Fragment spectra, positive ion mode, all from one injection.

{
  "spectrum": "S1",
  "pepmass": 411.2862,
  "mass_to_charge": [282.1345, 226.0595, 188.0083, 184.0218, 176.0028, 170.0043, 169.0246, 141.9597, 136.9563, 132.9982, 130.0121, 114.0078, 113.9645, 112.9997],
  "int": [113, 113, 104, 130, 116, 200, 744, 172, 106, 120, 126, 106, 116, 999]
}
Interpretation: Ion formula probably C20H44O6P+. RT 10.3 min.

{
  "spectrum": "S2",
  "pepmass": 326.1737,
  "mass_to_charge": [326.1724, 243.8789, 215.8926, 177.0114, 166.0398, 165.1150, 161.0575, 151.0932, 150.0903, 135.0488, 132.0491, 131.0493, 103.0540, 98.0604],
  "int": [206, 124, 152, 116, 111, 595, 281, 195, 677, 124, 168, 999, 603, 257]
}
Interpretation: Likely formula C20H23NO3 ([M+H]+, ion C20H24NO3+). (p = 0.77). RT 8.2 min.
Peak formulas, by exact mass: m/z 326.1724 C20H24NO3+ precursor; m/z 165.1150 C10H15NO+•; m/z 150.0903 C9H12NO+; m/z 131.0493 C9H7O+; m/z 103.0540 C8H7+; m/z 98.0604 C5H8NO+
Candidates for C20H23NO3 [M+H]+, with the chance of each: 0.16 CCOC(CNC(=O)C=Cc1ccccc1)c1ccc(OC)cc1; 0.04 O=C(C=CC=CCCC=Cc1ccc2c(c1)OCO2)N1CCCC1; 0.80 none of these

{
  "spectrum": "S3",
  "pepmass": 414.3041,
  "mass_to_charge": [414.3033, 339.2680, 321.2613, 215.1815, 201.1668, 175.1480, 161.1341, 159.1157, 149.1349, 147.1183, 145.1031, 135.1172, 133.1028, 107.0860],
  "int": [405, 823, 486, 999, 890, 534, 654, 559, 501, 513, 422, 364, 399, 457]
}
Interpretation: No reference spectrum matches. Formula: undetermined. Small ions: 135.1172 C10H15+, 107.0860 C8H11+. RT 7.0 min.

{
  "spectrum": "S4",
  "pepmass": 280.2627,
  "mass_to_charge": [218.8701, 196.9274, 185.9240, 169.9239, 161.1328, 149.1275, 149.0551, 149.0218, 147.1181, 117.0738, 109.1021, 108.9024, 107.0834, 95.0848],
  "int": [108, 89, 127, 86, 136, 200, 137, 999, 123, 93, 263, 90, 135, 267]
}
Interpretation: Ion formula probably C18H34NO+. Some main peaks are unassigned, so the spectrum may be mixed. RT 10.1 min.

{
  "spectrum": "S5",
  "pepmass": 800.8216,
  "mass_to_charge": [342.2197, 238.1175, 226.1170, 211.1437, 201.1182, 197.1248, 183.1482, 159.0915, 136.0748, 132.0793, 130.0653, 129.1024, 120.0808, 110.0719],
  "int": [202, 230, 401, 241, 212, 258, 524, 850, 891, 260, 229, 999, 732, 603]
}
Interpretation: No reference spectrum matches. Formula: undetermined. Small ions: 159.0915 C10H11N2+, 130.0653 C9H8N+, 129.1024 C6H13N2O+, 120.0808 C8H10N+. Often a marker: 159.0915 (tryptophan immonium), 130.0653 (indole methylene), 120.0808 (phenylalanine immonium); isomers are possible. RT 7.3 min.

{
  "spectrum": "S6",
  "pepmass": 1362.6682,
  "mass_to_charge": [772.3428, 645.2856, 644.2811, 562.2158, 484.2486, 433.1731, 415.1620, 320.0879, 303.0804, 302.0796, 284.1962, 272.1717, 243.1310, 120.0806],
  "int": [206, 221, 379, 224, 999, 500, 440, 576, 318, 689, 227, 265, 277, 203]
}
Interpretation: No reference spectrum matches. Formula: undetermined. Small ions: 120.0806 C8H10N+. Often a marker: 120.0806 (phenylalanine immonium); isomers are possible. RT 7.7 min.

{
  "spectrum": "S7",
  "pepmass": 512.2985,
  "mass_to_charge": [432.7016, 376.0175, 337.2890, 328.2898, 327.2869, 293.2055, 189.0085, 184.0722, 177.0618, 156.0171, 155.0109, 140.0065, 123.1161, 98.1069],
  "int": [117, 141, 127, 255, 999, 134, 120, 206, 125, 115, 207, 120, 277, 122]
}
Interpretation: Ion formula probably C23H47NO9P+. RT 9.2 min.

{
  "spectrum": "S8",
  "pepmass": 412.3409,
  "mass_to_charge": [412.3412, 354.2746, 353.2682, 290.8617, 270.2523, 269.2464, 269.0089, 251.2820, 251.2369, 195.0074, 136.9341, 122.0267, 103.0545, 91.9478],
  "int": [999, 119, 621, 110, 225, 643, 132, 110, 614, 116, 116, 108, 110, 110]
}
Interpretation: The ion is C24H46NO4+. RT 9.3 min.

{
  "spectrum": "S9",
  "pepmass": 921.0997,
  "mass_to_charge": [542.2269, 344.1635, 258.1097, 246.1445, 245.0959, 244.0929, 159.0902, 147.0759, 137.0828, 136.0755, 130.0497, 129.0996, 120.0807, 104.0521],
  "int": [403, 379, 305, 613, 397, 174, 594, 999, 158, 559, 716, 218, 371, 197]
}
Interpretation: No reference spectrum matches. Formula: undetermined. Small ions: 147.0759 C5H11N2O3+, 130.0497 C5H8NO3+, 120.0807 C8H10N+. Often a marker: 120.0807 (phenylalanine immonium); isomers are possible. RT 6.9 min.

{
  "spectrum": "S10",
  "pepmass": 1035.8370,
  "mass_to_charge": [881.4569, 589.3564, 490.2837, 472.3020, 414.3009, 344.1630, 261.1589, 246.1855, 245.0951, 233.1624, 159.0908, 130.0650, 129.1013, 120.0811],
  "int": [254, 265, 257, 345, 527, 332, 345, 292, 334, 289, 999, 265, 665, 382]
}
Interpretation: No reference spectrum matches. Formula: undetermined. Small ions: 159.0908 C10H11N2+, 130.0650 C9H8N+, 120.0811 C8H10N+. Often a marker: 159.0908 (tryptophan immonium), 130.0650 (indole methylene), 120.0811 (phenylalanine immonium); isomers are possible. RT 7.1 min.

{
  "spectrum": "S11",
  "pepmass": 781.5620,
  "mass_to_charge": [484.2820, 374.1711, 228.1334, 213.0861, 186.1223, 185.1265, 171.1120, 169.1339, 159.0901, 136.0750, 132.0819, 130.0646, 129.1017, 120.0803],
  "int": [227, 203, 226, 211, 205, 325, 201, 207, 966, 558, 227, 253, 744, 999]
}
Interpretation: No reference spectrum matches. Formula: undetermined. Small ions: 169.1339 C9H17N2O+, 130.0646 C9H8N+, 120.0803 C8H10N+. Often a marker: 130.0646 (indole methylene), 120.0803 (phenylalanine immonium); isomers are possible. RT 7.1 min.

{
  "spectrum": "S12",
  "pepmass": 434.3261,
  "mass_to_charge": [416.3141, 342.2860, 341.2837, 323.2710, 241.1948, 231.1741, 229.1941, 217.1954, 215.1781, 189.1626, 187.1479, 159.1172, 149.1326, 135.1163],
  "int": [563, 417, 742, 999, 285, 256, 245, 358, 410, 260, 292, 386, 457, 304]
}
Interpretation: [M+H]+ of C26H43NO4, probably Glycolithocholic acid, CC(CCC(=O)NCC(=O)O)C1CCC2C3CCC4CC(O)CCC4(C)C3CCC12C. Likely class: Steroids and steroid derivatives. (p = 0.81). RT 8.3 min.
Peak formulas, by exact mass: m/z 416.3141 C26H42NO3+ loss of H2O; m/z 341.2837 C24H37O+ loss of C2H7NO3; m/z 323.2710 C24H35+; m/z 241.1948 C18H25+; m/z 231.1741 C16H23O+; m/z 229.1941 C17H25+; m/z 217.1954 C16H25+; m/z 215.1781 C16H23+; m/z 189.1626 C14H21+; m/z 187.1479 C14H19+; m/z 159.1172 C12H15+; m/z 149.1326 C11H17+; m/z 135.1163 C10H15+
Candidates for C26H43NO4 [M+H]+, with the chance of each: 0.81 Glycolithocholic acid, CC(CCC(=O)NCC(=O)O)C1CCC2C3CCC4CC(O)CCC4(C)C3CCC12C; 0.19 none of these

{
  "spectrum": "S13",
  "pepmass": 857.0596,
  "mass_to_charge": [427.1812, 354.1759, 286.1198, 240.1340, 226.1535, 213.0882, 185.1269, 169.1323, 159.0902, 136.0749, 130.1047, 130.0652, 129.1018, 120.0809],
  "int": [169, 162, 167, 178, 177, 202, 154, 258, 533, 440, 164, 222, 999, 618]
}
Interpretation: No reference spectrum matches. Formula: undetermined. Small ions: 130.0652 C9H8N+, 120.0809 C8H10N+. Often a marker: 130.0652 (indole methylene), 120.0809 (phenylalanine immonium); isomers are possible. RT 7.1 min.

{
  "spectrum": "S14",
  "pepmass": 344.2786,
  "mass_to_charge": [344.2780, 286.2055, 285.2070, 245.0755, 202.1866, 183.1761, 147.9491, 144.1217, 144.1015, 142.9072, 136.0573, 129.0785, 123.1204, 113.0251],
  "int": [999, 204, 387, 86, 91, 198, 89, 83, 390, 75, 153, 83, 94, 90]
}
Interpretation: The ion is C19H38NO4+. RT 7.5 min.

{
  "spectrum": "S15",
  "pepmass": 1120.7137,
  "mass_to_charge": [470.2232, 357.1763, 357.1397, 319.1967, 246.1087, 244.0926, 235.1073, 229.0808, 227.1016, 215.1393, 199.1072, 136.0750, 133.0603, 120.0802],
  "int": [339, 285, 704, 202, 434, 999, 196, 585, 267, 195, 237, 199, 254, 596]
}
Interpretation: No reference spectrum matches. Formula: undetermined. Small ions: 120.0802 C8H10N+. Often a marker: 120.0802 (phenylalanine immonium); isomers are possible. RT 7.0 min.

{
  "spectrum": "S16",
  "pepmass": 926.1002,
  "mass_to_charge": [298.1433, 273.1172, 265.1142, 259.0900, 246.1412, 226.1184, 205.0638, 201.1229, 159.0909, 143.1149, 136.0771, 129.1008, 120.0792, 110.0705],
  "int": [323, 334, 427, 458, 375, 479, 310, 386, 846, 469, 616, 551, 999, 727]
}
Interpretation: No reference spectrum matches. Formula: undetermined. Small ions: 159.0909 C10H11N2+, 110.0705 C5H8N3+. Often a marker: 159.0909 (tryptophan immonium), 110.0705 (histidine immonium); isomers are possible. RT 7.2 min.

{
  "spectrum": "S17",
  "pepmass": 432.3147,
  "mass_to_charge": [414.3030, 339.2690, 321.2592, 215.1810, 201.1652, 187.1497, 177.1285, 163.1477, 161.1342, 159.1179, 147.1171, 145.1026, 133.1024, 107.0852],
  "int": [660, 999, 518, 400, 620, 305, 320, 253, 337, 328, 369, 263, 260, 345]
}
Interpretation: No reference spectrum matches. Formula: undetermined. Precursor loses H2O to 414.3030. Small ions: 163.1477 C12H19+, 147.1171 C11H15+, 107.0852 C8H11+. RT 7.0 min.

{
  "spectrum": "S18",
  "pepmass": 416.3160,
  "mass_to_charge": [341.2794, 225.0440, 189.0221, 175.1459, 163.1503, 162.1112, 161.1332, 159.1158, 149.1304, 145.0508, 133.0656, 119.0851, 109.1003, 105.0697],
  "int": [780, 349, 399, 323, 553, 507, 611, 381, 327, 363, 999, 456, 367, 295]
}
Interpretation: Ion formula probably C26H42NO3+. RT 8.3 min.

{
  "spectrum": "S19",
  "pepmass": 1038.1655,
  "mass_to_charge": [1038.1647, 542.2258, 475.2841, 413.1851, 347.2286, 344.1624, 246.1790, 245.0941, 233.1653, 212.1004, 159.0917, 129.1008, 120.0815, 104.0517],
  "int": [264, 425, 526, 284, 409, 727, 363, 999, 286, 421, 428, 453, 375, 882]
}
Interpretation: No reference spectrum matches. Formula: undetermined. Small ions: 120.0815 C8H10N+. Often a marker: 120.0815 (phenylalanine immonium); isomers are possible. RT 7.0 min.

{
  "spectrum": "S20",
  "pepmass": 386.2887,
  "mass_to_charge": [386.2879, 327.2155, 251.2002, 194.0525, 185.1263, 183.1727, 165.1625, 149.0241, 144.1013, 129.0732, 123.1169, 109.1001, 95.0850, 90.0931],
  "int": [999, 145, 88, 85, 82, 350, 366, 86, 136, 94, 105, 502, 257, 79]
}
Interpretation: Ion formula probably C21H40NO5+. RT 7.2 min.

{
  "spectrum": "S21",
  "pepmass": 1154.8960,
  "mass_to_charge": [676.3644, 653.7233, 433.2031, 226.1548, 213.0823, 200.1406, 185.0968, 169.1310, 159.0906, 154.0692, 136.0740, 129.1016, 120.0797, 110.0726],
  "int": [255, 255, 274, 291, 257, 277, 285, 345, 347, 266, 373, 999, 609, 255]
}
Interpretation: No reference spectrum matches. Formula: undetermined. Small ions: 159.0906 C10H11N2+. Often a marker: 159.0906 (tryptophan immonium); isomers are possible. RT 7.1 min.

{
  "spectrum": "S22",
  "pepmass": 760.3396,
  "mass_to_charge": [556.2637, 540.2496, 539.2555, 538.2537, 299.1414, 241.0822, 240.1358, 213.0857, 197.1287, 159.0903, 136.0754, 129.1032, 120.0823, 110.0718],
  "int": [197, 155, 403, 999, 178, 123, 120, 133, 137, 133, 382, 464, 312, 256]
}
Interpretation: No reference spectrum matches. Formula: undetermined. RT 6.9 min.

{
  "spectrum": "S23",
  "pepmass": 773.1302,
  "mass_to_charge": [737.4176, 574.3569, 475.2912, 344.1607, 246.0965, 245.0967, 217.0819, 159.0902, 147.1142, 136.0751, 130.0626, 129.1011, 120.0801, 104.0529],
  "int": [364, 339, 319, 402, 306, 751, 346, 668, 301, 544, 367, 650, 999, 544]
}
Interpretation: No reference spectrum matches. Formula: undetermined. Small ions: 120.0801 C8H10N+. Often a marker: 120.0801 (phenylalanine immonium); isomers are possible. RT 7.0 min.

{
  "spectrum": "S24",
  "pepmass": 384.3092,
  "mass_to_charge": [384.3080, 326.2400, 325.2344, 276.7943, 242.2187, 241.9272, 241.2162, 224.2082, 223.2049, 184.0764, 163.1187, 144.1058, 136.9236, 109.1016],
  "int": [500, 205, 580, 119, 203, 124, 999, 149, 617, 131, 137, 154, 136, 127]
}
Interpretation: The ion is C22H42NO4+. RT 8.5 min.

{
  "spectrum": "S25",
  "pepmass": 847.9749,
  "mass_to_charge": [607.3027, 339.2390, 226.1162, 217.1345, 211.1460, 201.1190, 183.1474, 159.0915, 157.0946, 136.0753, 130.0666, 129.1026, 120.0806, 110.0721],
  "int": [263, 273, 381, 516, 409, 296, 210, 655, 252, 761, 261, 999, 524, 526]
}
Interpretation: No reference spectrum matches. Formula: undetermined. Small ions: 159.0915 C10H11N2+, 129.1026 C6H13N2O+, 120.0806 C8H10N+. Often a marker: 159.0915 (tryptophan immonium), 120.0806 (phenylalanine immonium); isomers are possible. RT 7.4 min.

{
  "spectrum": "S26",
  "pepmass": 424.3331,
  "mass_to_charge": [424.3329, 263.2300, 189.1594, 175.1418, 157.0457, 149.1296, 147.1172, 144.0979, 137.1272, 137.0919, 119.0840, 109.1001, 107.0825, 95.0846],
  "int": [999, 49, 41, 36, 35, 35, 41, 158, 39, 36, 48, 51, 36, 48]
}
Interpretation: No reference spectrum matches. Formula: undetermined. Small ions: 147.1172 C11H15+, 95.0846 C7H11+. RT 8.9 min.

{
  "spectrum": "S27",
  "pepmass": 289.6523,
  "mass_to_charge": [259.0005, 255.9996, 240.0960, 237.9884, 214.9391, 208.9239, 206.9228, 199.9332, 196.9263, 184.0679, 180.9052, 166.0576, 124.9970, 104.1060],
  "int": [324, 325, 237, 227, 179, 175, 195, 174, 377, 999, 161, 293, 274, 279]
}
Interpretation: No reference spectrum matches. Formula: undetermined. RT 9.0 min.

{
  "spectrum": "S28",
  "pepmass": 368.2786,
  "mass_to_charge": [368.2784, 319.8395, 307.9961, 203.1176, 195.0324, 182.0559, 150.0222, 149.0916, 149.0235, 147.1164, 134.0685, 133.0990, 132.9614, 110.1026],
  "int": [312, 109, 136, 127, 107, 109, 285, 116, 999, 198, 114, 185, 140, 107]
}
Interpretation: Ion formula probably C21H38NO4+. RT 7.5 min.

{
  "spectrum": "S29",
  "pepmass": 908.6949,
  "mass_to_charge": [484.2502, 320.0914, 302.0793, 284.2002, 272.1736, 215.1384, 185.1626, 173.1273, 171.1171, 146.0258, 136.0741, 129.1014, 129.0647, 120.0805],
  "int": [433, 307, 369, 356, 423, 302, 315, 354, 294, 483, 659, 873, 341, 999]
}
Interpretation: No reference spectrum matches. Formula: undetermined. Small ions: 171.1171 C13H15+, 120.0805 C8H10N+. Often a marker: 120.0805 (phenylalanine immonium); isomers are possible. RT 7.6 min.

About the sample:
Species: Homo sapiens
Instrument: maXis
Study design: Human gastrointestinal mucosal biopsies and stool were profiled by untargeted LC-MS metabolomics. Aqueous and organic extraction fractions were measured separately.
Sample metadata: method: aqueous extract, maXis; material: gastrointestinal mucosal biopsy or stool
Project: Human dataset
